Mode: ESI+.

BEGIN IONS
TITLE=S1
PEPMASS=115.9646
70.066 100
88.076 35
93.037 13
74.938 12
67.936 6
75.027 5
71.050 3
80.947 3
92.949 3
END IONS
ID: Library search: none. No confident formula. Elutes at 5 s.

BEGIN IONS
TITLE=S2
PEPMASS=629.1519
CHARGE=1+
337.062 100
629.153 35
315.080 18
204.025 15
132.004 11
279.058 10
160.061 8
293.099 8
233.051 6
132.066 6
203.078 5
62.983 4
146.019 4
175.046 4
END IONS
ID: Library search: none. No confident formula. Small ions: 160.061 C6H10NO4+, 132.066 C5H10NO3+. Elutes at 64 s.

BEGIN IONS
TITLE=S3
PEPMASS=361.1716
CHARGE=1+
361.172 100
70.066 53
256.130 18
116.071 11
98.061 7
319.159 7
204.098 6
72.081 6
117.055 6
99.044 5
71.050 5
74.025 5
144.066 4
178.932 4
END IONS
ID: C14H25N4O7+; most likely C14H24N4O7 as [M+H]+. No structure assigned. Elutes at 67 s.
Structure candidates for C14H24N4O7 [M+H]+, most likely first: CC(=O)NC(CCCN=C1NC(=O)C(CC(O)C(O)CO)N1)C(=O)O (in silico) (0.20) | other (0.80)

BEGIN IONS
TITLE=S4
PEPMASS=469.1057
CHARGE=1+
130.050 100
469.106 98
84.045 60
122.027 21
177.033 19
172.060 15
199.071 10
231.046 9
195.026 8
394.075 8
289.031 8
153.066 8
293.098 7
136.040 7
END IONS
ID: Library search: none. Tentative formulas, best first: C23H21N2O7S+ (84% of fragment height). Small ions: 130.050 C5H8NO3+, 84.045 C4H6NO+. Elutes at 79 s.

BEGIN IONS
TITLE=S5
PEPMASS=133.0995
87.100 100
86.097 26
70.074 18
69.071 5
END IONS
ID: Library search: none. No confident formula. Small ions: 86.097 C5H12N+, 69.071 C5H9+. Elutes at 89 s.

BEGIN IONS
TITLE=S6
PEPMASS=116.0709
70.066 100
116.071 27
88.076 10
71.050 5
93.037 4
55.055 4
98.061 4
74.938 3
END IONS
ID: Likely Proline, O=C(O)C1CCCN1 (C5H9NO2, [M+H]+). Elutes at 89 s.
Structure candidates for C5H9NO2 [M+H]+, most likely first: Proline, O=C(O)C1CCCN1 (0.72) | other (0.28)

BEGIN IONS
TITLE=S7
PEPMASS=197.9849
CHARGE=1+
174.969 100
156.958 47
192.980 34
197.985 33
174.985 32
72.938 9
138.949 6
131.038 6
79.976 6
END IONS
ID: Likely inorganic or metal-containing ion. Elutes at 91 s.

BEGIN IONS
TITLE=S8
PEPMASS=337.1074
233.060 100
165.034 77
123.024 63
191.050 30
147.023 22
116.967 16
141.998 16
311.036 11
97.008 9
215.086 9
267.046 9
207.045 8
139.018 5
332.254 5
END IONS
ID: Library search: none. Tentative formulas, best first: C20H17O5+ (64% of fragment height). Neutral losses: C6H10O4 to 191.050. Elutes at 102 s.

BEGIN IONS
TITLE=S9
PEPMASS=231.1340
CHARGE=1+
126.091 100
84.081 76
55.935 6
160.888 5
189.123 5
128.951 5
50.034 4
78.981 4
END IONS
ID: Likely N,N'-Diacetyl-lysine, CC(=O)NCCCCC(NC(C)=O)C(=O)O (C10H18N2O4, [M+H]+). Likely class: Carboxylic acids and derivatives. Elutes at 263 s.
Structure candidates for C10H18N2O4 [M+H]+, most likely first: N,N'-Diacetyl-lysine, CC(=O)NCCCCC(NC(C)=O)C(=O)O (0.77) | other (0.23)

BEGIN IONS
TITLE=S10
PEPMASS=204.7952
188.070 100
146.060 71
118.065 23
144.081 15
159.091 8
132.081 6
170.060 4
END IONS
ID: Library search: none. No confident formula. Elutes at 278 s.

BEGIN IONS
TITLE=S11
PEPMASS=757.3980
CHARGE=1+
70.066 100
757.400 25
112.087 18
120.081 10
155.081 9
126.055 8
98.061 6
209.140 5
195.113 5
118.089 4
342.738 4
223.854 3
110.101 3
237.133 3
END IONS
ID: Tentatively [des-Phe(8), des-Arg(9)]-bradykinin, N=C(N)NCCCC(N)C(=O)N1CCCC1C(=O)N1CCCC1C(=O)NCC(=O)NC(Cc1ccccc1)C(=O)NC(CO)C(=O)N1CCCC1C(=O)O or a related isomer (C35H52N10O9, [M+H]+). Likely class: Polypeptides. Elutes at 279 s.
Structure candidates for C35H52N10O9 [M+H]+, most likely first: [des-Phe(8), des-Arg(9)]-bradykinin, N=C(N)NCCCC(N)C(=O)N1CCCC1C(=O)N1CCCC1C(=O)NCC(=O)NC(Cc1ccccc1)C(=O)NC(CO)C(=O)N1CCCC1C(=O)O (0.61) | other (0.39)

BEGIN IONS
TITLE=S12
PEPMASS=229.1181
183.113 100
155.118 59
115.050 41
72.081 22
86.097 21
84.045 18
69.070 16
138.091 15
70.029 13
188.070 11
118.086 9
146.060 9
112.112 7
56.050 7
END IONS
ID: C10H17N2O4+; most likely C10H16N2O4 as [M+H]+. No structure assigned. Likely class: Carboxylic acids and derivatives. Elutes at 280 s.

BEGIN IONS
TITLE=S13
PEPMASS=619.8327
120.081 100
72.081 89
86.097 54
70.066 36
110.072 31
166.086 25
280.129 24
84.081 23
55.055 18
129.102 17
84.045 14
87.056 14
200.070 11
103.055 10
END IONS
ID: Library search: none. No confident formula. Small ions: 120.081 C8H10N+, 110.072 C5H8N3+, 86.097 C5H12N+, 84.081 C5H10N+, 84.045 C4H6NO+, 72.081 C4H10N+, 70.066 C4H8N+, 55.055 C4H7+. Elutes at 297 s.

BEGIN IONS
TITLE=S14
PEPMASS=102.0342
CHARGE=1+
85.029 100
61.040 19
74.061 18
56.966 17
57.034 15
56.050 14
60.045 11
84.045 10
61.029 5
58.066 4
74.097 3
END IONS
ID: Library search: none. No confident formula. Elutes at 307 s.

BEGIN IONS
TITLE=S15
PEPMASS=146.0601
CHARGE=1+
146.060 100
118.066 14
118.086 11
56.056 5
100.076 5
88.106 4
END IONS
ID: Ion formula C9H8NO+; adduct and structure open. Elutes at 310 s.

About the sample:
Organism: Mus musculus domesticus
Instrument: Q Exactive
Sample metadata: material: serum
Data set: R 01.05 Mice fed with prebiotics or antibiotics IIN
